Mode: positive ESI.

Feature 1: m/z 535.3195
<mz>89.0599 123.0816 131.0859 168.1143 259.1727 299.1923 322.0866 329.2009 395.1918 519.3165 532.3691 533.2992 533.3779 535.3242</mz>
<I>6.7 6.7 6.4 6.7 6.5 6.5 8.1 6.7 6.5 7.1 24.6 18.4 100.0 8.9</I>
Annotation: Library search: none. No confident formula. By mass alone: 131.0859 C10H11+, 89.0599 C4H9O2+. Observed at 335 s.

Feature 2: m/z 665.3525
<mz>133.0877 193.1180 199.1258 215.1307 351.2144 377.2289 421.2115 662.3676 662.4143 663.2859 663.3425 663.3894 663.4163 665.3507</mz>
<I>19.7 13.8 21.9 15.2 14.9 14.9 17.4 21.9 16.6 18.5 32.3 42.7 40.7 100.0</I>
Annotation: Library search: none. No confident formula. Observed at 316 s.

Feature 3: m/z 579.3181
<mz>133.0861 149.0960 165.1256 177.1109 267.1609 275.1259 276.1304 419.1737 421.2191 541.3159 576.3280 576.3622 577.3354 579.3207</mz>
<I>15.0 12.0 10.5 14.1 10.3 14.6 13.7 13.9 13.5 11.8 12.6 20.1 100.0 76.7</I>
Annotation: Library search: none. No confident formula. By mass alone: 149.0960 C10H13O+, 133.0861 C6H13O3+. Observed at 334 s.
